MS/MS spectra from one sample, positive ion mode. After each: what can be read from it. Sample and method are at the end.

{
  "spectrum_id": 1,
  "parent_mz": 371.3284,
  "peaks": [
  {"mz": 149.057, "intensity": 5},
  {"mz": 151.074, "intensity": 7},
  {"mz": 166.839, "intensity": 10},
  {"mz": 173.080, "intensity": 6},
  {"mz": 191.088, "intensity": 6},
  {"mz": 197.025, "intensity": 7},
  {"mz": 199.099, "intensity": 6},
  {"mz": 210.900, "intensity": 6},
  {"mz": 243.100, "intensity": 6},
  {"mz": 268.263, "intensity": 100, "label": "C17H34NO+"},
  {"mz": 269.267, "intensity": 24},
  {"mz": 285.025, "intensity": 6},
  {"mz": 288.032, "intensity": 9},
  {"mz": 293.024, "intensity": 7},
  {"mz": 327.068, "intensity": 6},
  {"mz": 332.060, "intensity": 7},
  {"mz": 344.938, "intensity": 7},
  {"mz": 371.326, "intensity": 16, "label": "precursor"}
]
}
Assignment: Best ion formula, uncertain: C21H43N2O3+. This scan alone may not settle the call. Estimated probability 0.81. Eluted at 5.1 min.

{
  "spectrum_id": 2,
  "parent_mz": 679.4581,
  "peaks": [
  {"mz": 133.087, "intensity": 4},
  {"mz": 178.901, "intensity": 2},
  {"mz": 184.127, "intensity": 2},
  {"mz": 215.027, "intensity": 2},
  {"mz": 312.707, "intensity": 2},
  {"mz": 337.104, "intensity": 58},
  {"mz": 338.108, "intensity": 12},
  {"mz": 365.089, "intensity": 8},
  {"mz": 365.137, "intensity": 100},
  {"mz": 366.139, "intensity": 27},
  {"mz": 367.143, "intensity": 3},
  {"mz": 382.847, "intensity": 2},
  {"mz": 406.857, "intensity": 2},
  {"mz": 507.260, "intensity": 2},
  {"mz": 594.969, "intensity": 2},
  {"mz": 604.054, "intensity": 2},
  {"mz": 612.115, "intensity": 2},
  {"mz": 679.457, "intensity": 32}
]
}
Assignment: Best ion formula, uncertain: C33H68NaO12+. Another ion of the same compound would help confirm this. Eluted at 5.2 min.

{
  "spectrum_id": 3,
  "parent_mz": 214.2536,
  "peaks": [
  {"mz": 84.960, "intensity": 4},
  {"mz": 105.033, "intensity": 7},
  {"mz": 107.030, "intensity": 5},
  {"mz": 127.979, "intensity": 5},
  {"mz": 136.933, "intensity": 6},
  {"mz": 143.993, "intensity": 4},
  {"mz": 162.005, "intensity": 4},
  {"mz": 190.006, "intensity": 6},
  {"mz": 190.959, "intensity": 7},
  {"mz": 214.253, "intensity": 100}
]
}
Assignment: Best ion formula, uncertain: C14H32N+. Eluted at 5.2 min.

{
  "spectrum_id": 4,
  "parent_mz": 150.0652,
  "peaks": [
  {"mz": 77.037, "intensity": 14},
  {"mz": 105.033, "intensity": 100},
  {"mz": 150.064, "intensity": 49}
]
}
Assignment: Best ion formula, uncertain: C7H8N3O+. This scan alone may not settle the call. Eluted at 5.2 min.

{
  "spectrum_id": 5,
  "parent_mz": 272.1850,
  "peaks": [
  {"mz": 84.959, "intensity": 9},
  {"mz": 100.039, "intensity": 100, "label": "C4H6NO2+"},
  {"mz": 101.035, "intensity": 8},
  {"mz": 124.023, "intensity": 11},
  {"mz": 142.054, "intensity": 39},
  {"mz": 160.060, "intensity": 77, "label": "C6H10NO4+"},
  {"mz": 208.881, "intensity": 7},
  {"mz": 211.029, "intensity": 6},
  {"mz": 214.935, "intensity": 9},
  {"mz": 223.052, "intensity": 10},
  {"mz": 225.124, "intensity": 6},
  {"mz": 232.077, "intensity": 8},
  {"mz": 237.183, "intensity": 7},
  {"mz": 254.174, "intensity": 15, "label": "C14H24NO3+ (loss of H2O)"},
  {"mz": 254.244, "intensity": 9},
  {"mz": 264.146, "intensity": 13},
  {"mz": 269.005, "intensity": 8},
  {"mz": 270.305, "intensity": 10}
]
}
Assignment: Best ion formula, uncertain: C14H26NO4+. Estimated probability 0.83. Eluted at 5.4 min.
Structure candidates for C14H25NO4 [M+H]+, most likely first: ditert-butyl (2R)-2-(ethenylamino)butanedioate, C=CNC(CC(=O)OC(C)(C)C)C(=O)OC(C)(C)C (13%); dimethyl (E)-2-(dibutylamino)but-2-enedioate, CCCCN(CCCC)C(=CC(=O)OC)C(=O)OC (3%); none of these (84%)

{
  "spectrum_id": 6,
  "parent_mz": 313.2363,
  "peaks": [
  {"mz": 105.033, "intensity": 17, "label": "C7H5O+"},
  {"mz": 149.060, "intensity": 100, "label": "C9H9O2+"},
  {"mz": 150.061, "intensity": 3},
  {"mz": 308.888, "intensity": 2},
  {"mz": 313.235, "intensity": 10, "label": "precursor"}
]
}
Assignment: Best ion formula, uncertain: C18H33O4+. This scan alone may not settle the call. Estimated probability 0.84. Eluted at 5.5 min.

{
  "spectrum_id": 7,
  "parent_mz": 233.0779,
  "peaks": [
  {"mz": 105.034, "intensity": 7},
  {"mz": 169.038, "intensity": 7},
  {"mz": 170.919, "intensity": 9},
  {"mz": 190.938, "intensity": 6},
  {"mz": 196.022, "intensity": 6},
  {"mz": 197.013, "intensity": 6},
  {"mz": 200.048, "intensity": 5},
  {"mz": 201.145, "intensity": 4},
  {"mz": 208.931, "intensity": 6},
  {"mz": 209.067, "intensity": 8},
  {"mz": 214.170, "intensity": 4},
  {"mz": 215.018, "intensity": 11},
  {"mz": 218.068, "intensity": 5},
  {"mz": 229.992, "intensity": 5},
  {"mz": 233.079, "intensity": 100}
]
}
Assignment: Best ion formula, uncertain: C11H14NaO4+. This scan alone may not settle the call. Eluted at 5.5 min.

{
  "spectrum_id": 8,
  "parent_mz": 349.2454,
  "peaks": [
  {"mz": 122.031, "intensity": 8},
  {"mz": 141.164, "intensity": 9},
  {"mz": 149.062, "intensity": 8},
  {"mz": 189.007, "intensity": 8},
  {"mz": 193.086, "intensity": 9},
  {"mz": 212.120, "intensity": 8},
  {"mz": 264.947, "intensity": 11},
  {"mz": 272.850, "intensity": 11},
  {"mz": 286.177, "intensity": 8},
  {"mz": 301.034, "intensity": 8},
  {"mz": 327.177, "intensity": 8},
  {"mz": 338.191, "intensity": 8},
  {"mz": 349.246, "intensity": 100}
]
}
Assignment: The ion is C18H34N2NaO3+. Another ion of the same compound would help confirm this. Eluted at 5.7 min.

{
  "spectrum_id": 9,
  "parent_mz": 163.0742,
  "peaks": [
  {"mz": 77.038, "intensity": 10, "label": "C6H5+ (loss of C4H6O2)"},
  {"mz": 84.953, "intensity": 6},
  {"mz": 95.048, "intensity": 21, "label": "C6H7O+ (loss of C4H4O)"},
  {"mz": 105.034, "intensity": 28, "label": "C7H5O+ (loss of C3H6O)"},
  {"mz": 116.933, "intensity": 7},
  {"mz": 163.075, "intensity": 100, "label": "precursor"}
]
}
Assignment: Best ion formula, uncertain: C10H11O2+. This scan alone may not settle the call. Estimated probability 0.74. Eluted at 5.7 min.
Structure candidates for C10H10O2 [M+H]+, most likely first: Allyl benzoate, C=CCOC(=O)c1ccccc1 (30%); Benzoylacetone, CC(=O)CC(=O)c1ccccc1 (11%); none of these (59%)

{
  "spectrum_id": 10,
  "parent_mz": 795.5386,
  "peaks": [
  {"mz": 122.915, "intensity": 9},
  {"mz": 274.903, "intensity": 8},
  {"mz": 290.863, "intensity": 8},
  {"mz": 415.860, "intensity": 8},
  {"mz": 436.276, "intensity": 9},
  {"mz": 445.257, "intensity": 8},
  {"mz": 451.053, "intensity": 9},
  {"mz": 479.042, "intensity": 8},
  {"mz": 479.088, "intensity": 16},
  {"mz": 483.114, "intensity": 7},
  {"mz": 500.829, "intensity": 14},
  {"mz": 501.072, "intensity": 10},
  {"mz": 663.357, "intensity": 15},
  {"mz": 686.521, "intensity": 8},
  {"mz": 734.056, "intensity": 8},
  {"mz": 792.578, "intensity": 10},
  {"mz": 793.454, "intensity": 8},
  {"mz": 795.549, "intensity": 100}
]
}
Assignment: Best ion formula, uncertain: C39H80NaO14+. Another ion of the same compound would help confirm this. Eluted at 5.8 min.

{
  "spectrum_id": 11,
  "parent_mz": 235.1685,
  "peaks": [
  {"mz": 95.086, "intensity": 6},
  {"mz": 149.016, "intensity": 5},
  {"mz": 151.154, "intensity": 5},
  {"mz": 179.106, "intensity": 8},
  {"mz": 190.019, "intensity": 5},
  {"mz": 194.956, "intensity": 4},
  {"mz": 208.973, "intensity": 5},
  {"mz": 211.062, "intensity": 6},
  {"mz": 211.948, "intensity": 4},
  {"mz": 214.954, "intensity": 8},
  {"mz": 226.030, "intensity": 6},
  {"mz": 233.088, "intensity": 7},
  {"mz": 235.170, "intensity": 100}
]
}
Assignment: Best ion formula, uncertain: C15H23O2+. Eluted at 5.8 min.

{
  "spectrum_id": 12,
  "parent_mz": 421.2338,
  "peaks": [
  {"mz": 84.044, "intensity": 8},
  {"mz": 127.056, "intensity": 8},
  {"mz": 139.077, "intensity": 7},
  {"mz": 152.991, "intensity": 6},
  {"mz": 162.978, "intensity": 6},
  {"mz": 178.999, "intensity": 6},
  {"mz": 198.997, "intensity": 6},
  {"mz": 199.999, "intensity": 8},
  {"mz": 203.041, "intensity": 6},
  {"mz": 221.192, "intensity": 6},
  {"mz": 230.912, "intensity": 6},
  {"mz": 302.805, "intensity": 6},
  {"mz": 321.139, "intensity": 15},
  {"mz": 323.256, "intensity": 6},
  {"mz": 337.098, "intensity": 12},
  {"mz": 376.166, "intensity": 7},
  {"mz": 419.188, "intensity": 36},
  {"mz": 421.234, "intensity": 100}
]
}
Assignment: The ion is C18H39NaO7P+. This scan alone may not settle the call. Eluted at 6.0 min.

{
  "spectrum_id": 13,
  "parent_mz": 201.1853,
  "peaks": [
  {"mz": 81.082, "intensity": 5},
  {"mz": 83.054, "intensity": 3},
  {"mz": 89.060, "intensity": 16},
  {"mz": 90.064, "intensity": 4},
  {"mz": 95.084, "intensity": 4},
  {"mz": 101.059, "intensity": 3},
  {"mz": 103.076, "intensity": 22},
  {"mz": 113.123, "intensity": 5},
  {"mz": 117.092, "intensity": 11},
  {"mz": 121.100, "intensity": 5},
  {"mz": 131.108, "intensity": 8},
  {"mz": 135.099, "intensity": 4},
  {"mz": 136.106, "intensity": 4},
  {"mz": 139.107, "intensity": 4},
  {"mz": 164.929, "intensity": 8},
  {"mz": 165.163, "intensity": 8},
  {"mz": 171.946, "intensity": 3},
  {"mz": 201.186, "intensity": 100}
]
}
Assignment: Ion C12H25O2+, likely [M+H]+ of C12H24O2; structure open. Eluted at 6.2 min.

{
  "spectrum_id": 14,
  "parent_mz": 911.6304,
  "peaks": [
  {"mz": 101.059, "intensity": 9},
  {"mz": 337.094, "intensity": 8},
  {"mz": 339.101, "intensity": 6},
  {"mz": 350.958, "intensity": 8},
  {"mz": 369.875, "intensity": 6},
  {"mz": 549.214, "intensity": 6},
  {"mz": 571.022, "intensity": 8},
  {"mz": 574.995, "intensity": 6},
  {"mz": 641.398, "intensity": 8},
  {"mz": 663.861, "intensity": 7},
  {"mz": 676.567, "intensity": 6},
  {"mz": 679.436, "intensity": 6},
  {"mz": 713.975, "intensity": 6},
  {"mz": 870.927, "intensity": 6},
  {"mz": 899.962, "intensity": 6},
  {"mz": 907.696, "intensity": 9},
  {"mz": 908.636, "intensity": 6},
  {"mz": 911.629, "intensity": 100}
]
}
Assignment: Best ion formula, uncertain: C45H92NaO16+. Another ion of the same compound would help confirm this. Eluted at 6.3 min.

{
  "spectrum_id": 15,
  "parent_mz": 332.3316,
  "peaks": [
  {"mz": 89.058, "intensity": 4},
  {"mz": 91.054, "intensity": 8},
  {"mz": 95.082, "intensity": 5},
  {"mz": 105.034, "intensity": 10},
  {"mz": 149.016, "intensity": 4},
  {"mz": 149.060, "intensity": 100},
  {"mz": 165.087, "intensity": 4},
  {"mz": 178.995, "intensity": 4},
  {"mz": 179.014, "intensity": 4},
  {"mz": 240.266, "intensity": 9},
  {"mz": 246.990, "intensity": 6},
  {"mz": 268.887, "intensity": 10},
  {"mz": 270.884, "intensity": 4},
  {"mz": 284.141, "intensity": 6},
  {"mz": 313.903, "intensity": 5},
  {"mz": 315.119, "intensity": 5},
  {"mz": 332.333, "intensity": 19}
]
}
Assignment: Best ion formula, uncertain: C23H42N+. This scan alone may not settle the call. Some main peaks are unassigned, so the spectrum may be mixed. Eluted at 6.3 min.

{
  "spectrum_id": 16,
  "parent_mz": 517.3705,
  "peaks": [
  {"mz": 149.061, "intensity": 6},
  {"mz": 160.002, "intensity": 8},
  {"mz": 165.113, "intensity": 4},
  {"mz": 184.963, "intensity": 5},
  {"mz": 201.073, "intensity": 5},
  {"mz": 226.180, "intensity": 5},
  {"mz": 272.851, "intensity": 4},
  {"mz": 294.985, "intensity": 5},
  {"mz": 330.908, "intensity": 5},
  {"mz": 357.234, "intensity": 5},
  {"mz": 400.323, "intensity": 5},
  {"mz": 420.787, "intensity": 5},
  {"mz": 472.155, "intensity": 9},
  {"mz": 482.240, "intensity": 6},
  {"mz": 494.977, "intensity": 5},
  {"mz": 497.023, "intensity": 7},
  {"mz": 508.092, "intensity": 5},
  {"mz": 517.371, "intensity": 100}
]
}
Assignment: Best ion formula, uncertain: C26H54NaO8+. This scan alone may not settle the call. Eluted at 6.4 min.

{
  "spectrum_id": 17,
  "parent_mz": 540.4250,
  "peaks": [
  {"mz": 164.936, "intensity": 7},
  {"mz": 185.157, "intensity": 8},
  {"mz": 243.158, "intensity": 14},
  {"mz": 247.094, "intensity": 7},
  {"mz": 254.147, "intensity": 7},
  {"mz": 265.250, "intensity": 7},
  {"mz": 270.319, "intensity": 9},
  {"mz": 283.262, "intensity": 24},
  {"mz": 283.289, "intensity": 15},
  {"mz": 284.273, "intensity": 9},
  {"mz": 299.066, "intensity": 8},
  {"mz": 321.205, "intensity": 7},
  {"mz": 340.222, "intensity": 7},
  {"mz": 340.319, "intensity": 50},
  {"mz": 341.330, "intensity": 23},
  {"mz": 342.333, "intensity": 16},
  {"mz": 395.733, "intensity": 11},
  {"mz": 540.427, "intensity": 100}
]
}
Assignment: Best ion formula, uncertain: C31H58NO6+. Eluted at 6.6 min.

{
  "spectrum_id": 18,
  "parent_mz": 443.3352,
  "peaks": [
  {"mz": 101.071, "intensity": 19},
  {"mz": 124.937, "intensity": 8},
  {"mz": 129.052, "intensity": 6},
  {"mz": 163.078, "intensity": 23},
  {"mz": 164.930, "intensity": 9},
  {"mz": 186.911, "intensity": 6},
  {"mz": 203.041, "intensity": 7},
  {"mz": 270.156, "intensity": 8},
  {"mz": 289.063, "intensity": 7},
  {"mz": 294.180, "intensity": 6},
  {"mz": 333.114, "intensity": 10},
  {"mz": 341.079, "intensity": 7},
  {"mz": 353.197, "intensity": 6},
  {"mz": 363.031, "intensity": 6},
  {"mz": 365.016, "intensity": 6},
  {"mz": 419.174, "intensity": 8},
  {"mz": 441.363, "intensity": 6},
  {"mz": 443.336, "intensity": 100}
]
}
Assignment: Best ion formula, uncertain: C23H48NaO6+. Another ion of the same compound would help confirm this. Eluted at 6.6 min.

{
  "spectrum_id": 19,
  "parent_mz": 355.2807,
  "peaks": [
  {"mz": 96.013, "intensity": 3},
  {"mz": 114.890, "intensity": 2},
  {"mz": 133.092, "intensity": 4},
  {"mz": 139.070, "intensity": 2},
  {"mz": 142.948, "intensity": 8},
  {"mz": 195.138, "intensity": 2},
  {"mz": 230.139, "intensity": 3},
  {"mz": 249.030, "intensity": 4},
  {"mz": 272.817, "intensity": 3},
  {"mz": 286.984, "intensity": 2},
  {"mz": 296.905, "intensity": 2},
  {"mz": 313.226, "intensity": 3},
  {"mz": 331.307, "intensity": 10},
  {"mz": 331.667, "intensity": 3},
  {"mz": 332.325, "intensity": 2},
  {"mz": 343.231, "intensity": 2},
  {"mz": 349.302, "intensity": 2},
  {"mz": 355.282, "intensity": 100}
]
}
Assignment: The ion is C19H40NaO4+. Another ion of the same compound would help confirm this. Eluted at 6.7 min.

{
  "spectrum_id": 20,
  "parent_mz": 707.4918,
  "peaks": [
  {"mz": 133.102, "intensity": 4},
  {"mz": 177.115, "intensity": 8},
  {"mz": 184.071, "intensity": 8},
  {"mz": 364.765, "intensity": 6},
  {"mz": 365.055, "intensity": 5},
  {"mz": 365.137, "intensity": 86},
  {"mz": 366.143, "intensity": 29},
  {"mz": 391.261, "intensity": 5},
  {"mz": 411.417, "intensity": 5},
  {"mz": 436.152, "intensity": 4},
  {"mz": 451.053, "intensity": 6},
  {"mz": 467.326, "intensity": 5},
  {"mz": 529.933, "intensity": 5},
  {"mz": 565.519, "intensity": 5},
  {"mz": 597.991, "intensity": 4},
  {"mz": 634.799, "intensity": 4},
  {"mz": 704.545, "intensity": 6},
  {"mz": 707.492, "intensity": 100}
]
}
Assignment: Best ion formula, uncertain: C35H72NaO12+. Another ion of the same compound would help confirm this. Eluted at 6.7 min.

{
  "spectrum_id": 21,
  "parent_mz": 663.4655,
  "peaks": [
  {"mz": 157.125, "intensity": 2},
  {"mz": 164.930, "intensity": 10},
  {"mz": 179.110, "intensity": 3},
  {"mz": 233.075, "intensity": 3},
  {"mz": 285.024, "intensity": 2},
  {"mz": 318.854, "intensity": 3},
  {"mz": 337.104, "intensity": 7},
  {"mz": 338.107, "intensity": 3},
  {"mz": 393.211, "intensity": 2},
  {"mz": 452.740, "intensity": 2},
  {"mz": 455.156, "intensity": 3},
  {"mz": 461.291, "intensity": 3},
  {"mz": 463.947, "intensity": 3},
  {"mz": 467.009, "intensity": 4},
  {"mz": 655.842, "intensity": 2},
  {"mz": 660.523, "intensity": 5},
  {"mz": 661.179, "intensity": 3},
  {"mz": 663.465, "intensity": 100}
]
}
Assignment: Best ion formula, uncertain: C33H68NaO11+. Another ion of the same compound would help confirm this. Eluted at 6.7 min.

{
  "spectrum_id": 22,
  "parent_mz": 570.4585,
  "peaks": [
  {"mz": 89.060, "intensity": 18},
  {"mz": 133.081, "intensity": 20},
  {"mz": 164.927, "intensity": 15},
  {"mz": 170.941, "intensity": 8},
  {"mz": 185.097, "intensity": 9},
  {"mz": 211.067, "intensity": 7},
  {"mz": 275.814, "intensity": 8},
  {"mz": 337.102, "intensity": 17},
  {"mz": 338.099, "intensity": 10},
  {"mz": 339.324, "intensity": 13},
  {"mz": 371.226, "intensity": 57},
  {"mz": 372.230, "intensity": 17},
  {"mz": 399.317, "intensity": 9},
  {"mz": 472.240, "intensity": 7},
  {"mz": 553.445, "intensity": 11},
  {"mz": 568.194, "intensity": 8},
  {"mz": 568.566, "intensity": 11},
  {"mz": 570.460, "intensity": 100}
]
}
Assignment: Best ion formula, uncertain: C29H64NO9+. This scan alone may not settle the call. Eluted at 6.8 min.

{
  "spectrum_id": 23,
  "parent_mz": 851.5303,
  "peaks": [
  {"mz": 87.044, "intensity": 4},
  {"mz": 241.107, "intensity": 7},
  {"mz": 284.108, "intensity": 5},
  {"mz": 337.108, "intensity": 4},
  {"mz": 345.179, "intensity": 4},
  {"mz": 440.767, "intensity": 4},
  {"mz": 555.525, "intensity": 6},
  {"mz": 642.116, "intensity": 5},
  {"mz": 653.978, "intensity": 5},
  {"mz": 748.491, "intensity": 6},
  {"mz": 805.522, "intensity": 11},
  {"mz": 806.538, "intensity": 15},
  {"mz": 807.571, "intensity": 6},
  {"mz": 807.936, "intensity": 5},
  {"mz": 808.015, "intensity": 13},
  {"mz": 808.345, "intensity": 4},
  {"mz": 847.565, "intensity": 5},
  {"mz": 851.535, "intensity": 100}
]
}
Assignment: Mass differences fit CH2O2 to 805.522. Small ions: 87.044 C4H7O2+. Eluted at 6.8 min.

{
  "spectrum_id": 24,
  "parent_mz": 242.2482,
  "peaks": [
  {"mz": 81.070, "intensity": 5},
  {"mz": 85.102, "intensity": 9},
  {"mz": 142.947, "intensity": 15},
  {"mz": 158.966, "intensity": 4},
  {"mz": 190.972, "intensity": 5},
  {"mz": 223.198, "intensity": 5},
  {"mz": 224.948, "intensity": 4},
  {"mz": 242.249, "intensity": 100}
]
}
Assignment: Best ion formula, uncertain: C15H32NO+. This scan alone may not settle the call. Eluted at 6.8 min.

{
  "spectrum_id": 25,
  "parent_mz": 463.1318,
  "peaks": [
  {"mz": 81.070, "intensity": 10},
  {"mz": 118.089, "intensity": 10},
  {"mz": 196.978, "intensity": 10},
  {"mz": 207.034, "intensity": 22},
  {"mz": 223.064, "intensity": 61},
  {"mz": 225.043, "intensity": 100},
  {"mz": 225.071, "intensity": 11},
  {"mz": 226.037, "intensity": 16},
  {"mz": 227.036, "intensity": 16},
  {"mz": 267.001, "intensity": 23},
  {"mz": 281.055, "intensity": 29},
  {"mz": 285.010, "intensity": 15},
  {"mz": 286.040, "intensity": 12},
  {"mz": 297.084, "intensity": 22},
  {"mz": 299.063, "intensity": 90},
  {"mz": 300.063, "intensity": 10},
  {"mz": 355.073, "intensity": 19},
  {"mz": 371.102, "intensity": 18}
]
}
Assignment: Small ions: 81.070 C6H9+. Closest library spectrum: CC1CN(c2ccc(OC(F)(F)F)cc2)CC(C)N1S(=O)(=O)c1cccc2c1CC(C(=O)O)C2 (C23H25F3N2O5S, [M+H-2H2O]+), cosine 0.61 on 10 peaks; too weak to name it. Eluted at 6.9 min.

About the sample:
Acquired on: maXis
Sample metadata: run type: blank
Title: Danone fermentation study
